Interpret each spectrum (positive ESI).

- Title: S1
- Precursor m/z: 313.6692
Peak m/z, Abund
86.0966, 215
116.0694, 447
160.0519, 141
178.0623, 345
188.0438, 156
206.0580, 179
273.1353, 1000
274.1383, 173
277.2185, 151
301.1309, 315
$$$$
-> Low-mass fragments fit 86.0966 C5H12N+. No formula scored well. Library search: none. RT = 3.2 min

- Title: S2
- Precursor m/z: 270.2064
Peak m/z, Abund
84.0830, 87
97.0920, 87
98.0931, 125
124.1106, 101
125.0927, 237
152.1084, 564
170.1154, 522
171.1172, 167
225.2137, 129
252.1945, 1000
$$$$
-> The ion is C15H28NO3+. A better scan would help confirm this. RT = 3.2 min

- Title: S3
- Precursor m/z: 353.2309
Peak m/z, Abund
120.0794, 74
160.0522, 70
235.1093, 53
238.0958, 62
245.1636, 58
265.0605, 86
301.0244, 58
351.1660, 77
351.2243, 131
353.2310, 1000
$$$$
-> No formula scored well. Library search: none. RT = 3.2 min

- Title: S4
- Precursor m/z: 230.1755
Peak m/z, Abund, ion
86.0955, 806, C5H12N+
87.0967, 44, 
99.0801, 246, C6H11O+
125.0694, 54, 
132.1020, 1000, C6H14NO2+ loss of C6H10O
133.0976, 75, 
181.0899, 103, 
184.1769, 60, 
198.0574, 59, 
230.1774, 81, 
$$$$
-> C12H24NO3+; most likely C12H23NO3 as [M+H]+. No structure assigned. A better scan would help confirm this. (p = 0.92). RT = 3.2 min

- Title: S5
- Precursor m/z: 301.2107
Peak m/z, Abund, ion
83.0612, 286, C4H7N2+
84.0452, 571, C4H6NO+
85.0994, 133, 
129.0646, 781, C5H9N2O2+
130.0483, 1000, C5H8NO3+
143.0859, 123, C11H11+
147.0767, 704, C5H11N2O3+
155.1423, 150, C10H19O+
172.1674, 229, 
218.0557, 116, 
$$$$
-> [M+H]+ of C15H28N2O4; best candidate, uncertain: Gln-C10:0, CCCCCCCCCC(=O)NC(CCC(N)=O)C(=O)O. (p = 0.61). RT = 3.2 min.
Structure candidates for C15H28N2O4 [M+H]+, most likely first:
  0.61 Gln-C10:0, CCCCCCCCCC(=O)NC(CCC(N)=O)C(=O)O
  0.04 2-amino-5-(decanoylamino)-5-oxopentanoic acid, CCCCCCCCCC(=O)NC(=O)CCC(N)C(=O)O
  0.35 not listed

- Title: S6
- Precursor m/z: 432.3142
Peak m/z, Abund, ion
76.0368, 387, 
81.0687, 168, C6H9+
93.0708, 160, C7H9+
147.1156, 180, C11H15+
158.0843, 174, 
177.1212, 152, 
339.2665, 1000, C24H35O+ loss of C2H7NO3
414.3008, 995, C26H40NO3+ loss of H2O
415.3029, 298, 
432.3098, 155, C26H42NO4+ precursor
$$$$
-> The ion is C26H42NO4+. A better scan would help confirm this. (p = 0.90). RT = 3.2 min

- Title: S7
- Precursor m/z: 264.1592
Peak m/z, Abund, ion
84.0450, 48, C4H6NO+
91.0427, 61, 
99.0797, 177, C6H11O+
120.0811, 1000, 
121.0910, 68, 
131.0495, 162, C9H7O+
166.0857, 978, C9H12NO2+ loss of C6H10O
167.0900, 189, 
219.1806, 48, 
237.0768, 49, 
$$$$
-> [M+H]+ of C15H21NO3; best candidate, uncertain: Phe-C6:0, CCCCCC(=O)NC(Cc1ccccc1)C(=O)O. (p = 0.63). RT = 3.3 min.
Structure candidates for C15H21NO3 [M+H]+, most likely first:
  0.63 Phe-C6:0, CCCCCC(=O)NC(Cc1ccccc1)C(=O)O
  0.07 2-(4-methylpentanoylamino)-3-phenylpropanoic acid, CC(C)CCC(=O)NC(Cc1ccccc1)C(=O)O
  0.30 not listed

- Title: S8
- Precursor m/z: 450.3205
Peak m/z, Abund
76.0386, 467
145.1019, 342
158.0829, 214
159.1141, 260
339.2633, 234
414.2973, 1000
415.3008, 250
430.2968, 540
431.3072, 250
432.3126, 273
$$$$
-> Likely glycodeoxycholic acid, CC(CCC(=O)NCC(=O)O)C1CCC2C3CCC4CC(O)CCC4(C)C3CC(O)C12C or a close isomer (C26H43NO5, [M+H]+). RT = 3.3 min

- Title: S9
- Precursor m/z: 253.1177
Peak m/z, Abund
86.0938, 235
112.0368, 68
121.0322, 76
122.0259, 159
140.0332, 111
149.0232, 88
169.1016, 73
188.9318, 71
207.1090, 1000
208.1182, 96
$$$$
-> Best ion formula, uncertain: C12H17N2O4+. RT = 3.3 min

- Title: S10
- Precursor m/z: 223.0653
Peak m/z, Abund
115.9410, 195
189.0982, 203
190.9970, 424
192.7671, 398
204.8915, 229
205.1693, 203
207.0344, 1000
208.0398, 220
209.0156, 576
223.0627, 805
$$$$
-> Likely siloxane background ion. A better scan would help confirm this. (p = 0.93). RT = 3.3 min

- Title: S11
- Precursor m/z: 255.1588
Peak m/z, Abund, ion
95.0846, 136, C7H11+
109.1013, 157, C8H13+
123.1145, 195, 
125.0958, 157, C8H13O+
149.1309, 352, C11H17+
151.1470, 171, C11H19+
167.1405, 235, 
195.1365, 1000, C12H19O2+ loss of C2H4O2
196.1408, 304, 
255.1555, 334, C14H23O4+ precursor
$$$$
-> C14H23O4+; most likely C14H22O4 as [M+H]+. No structure assigned. (p = 0.74). RT = 3.4 min

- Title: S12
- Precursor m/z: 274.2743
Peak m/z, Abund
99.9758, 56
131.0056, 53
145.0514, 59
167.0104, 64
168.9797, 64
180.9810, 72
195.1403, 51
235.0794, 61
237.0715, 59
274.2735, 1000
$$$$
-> Best ion formula, uncertain: C16H36NO2+. RT = 3.4 min

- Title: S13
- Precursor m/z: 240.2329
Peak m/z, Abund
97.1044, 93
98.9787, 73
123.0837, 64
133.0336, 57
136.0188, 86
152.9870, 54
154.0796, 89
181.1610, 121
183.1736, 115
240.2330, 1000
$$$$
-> Best ion formula, uncertain: C15H30NO+. A better scan would help confirm this. RT = 3.5 min

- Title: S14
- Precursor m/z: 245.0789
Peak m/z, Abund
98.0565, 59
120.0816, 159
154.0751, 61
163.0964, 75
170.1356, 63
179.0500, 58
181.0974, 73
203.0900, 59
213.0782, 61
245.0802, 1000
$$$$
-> No formula scored well. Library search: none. RT = 3.5 min

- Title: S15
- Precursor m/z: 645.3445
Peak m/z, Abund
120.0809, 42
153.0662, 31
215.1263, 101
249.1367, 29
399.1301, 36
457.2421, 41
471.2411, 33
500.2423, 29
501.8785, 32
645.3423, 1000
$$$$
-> No formula scored well. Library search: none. RT = 3.6 min

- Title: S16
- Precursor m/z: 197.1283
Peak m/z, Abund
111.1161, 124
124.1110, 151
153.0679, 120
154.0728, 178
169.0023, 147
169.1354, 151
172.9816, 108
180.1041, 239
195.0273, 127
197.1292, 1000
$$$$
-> C10H17N2O2+; most likely C10H16N2O2 as [M+H]+. No structure assigned. RT = 3.6 min

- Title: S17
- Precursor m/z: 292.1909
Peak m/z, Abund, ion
80.9457, 40, 
107.0550, 49, 
120.0806, 895, 
121.0955, 49, 
127.1148, 89, 
166.0864, 1000, C9H12NO2+
167.0924, 108, 
171.1226, 39, 
197.1283, 43, 
209.9949, 47, 
$$$$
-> Tentatively Phe-C8:0, CCCCCCCC(=O)NC(Cc1ccccc1)C(=O)O or a related isomer (C17H25NO3, [M+H]+). A better scan would help confirm this. (p = 0.67). RT = 3.8 min.
Structure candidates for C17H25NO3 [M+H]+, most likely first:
  0.47 Phe-C8:0, CCCCCCCC(=O)NC(Cc1ccccc1)C(=O)O
  0.53 not listed

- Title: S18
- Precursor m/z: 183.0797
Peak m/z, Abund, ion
77.0370, 115, 
85.9616, 103, 
105.0328, 1000, C7H5O+ loss of C6H6
106.0427, 126, 
131.9749, 153, 
154.9868, 107, 
172.0633, 111, 
174.9645, 107, 
181.1245, 119, 
183.0797, 977, C13H11O+ precursor
$$$$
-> Tentatively Benzophenone, O=C(c1ccccc1)c1ccccc1 or a related isomer (C13H10O, [M+H]+). (p = 0.65). RT = 3.8 min.
Structure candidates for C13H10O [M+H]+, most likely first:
  0.43 Benzophenone, O=C(c1ccccc1)c1ccccc1
  0.57 not listed

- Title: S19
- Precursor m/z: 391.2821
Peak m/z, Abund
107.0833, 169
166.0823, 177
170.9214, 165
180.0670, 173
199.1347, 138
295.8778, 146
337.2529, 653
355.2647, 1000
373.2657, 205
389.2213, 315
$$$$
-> No formula scored well. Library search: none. RT = 3.8 min

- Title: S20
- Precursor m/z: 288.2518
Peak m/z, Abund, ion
88.0763, 391, C4H10NO+
106.0857, 1000, C4H12NO2+
107.0870, 86, 
116.0676, 157, 
152.0608, 86, 
182.0554, 75, 
227.2018, 396, 
228.2016, 77, 
270.2433, 68, C16H32NO2+ loss of H2O
288.2544, 600, C16H34NO3+ precursor
$$$$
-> Tentatively Lauryl diethanolamide, CCCCCCCCCCCC(=O)N(CCO)CCO or a related isomer (C16H33NO3, [M+H]+). A better scan would help confirm this. (p = 0.55). RT = 4.0 min.
Structure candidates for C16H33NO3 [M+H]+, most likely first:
  0.55 Lauryl diethanolamide, CCCCCCCCCCCC(=O)N(CCO)CCO
  0.45 not listed

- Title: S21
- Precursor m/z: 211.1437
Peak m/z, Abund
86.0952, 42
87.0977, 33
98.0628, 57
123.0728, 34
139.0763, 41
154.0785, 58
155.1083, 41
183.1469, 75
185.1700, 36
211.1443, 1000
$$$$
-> The ion is C11H19N2O2+. RT = 4.1 min

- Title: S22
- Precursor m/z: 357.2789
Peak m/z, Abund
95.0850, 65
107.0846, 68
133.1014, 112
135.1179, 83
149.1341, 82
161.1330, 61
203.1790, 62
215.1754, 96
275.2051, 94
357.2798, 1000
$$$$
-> The ion is C24H37O2+. RT = 4.1 min

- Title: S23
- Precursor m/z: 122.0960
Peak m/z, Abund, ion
79.0555, 35, 
83.9748, 39, 
90.9485, 60, 
98.9400, 48, 
105.0688, 1000, C8H9+ loss of NH3
106.0709, 171, 
113.9647, 53, 
115.9386, 46, 
122.0944, 266, 
$$$$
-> The ion is C8H12N+. Class: Benzene and substituted derivatives. A better scan would help confirm this. (p = 0.97). RT = 4.2 min

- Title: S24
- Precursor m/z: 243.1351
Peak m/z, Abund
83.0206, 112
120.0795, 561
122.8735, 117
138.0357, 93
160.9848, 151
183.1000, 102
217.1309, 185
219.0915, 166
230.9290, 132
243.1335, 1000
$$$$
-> Tentative formulas, best first: C11H19N2O4+ (38% of fragment height). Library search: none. RT = 4.4 min

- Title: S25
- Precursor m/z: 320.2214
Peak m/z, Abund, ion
80.0513, 64, 
81.0675, 83, 
120.0799, 1000, 
131.0484, 70, C9H7O+
155.1429, 121, C10H19O+ (*C(=O)CCCCCCCCC)
166.0859, 997, C9H12NO2+ (*NC(Cc1ccccc1)C(=O)O)
167.0775, 78, 
167.0932, 103, C9H13NO2+•
253.1169, 57, 
273.0669, 45, 
$$$$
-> [M+H]+ of C19H29NO3, probably Phe-C10:0, CCCCCCCCCC(=O)NC(Cc1ccccc1)C(=O)O. Class: Carboxylic acids and derivatives. (p = 0.75). RT = 4.5 min.
Structure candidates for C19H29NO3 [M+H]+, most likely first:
  0.75 Phe-C10:0, CCCCCCCCCC(=O)NC(Cc1ccccc1)C(=O)O
  0.25 not listed

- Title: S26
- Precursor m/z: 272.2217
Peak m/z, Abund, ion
86.1037, 73, 
90.0542, 1000, C3H8NO2+
98.9736, 73, 
100.9900, 86, 
121.1041, 63, 
154.9505, 96, 
186.0413, 162, 
229.2187, 73, 
239.1192, 93, 
272.2218, 261, C15H30NO3+ precursor
$$$$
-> C15H30NO3+; most likely C15H29NO3 as [M+H]+. No structure assigned. Class: Carboxylic acids and derivatives. (p = 0.80). RT = 4.5 min.
Structure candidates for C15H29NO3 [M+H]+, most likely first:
  0.30 N-Dodecanoyl-N-methylglycine, CCCCCCCCCCCC(=O)N(C)CC(=O)O
  0.03 2-(dodecanoylamino)propanoic acid, CCCCCCCCCCCC(=O)NC(C)C(=O)O
  0.67 not listed

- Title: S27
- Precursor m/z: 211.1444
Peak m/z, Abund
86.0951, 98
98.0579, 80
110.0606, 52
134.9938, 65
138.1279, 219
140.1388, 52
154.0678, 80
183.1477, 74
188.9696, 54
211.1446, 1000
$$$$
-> Tentatively Cyclo(proline-leucine), CC(C)CC1NC(=O)C2CCCN2C1=O or a related isomer (C11H18N2O2, [M+H]+). RT = 4.6 min

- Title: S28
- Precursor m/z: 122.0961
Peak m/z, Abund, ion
79.0523, 38, 
103.0549, 46, 
105.0238, 52, 
105.0699, 1000, C8H9+ loss of NH3
106.0590, 41, 
122.0953, 260, C8H12N+ precursor
$$$$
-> The ion is C8H12N+. A better scan would help confirm this. (p = 0.94). RT = 4.7 min

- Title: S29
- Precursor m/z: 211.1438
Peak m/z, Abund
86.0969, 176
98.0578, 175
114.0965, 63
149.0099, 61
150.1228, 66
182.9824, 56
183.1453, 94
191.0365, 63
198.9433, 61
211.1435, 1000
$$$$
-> C11H19N2O2+; most likely C11H18N2O2 as [M+H]+. No structure assigned. RT = 5.1 min

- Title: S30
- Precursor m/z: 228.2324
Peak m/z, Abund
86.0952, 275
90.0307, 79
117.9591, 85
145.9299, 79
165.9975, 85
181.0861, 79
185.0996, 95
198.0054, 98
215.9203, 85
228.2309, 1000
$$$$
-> Best ion formula, uncertain: C14H30NO+. RT = 5.3 min

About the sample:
Organism listed for the study: Homo sapiens
Instrument: maXis
Preparation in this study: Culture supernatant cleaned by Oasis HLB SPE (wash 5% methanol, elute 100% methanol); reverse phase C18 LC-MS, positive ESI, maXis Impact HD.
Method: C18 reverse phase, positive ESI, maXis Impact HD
Material: culture supernatant
Medium: brain heart infusion broth
Strain: Gardnerella vaginalis JCP7275
Extract: SPE, 100% methanol elution
Setting: anaerobic
Study: HMP cultures full set
Repository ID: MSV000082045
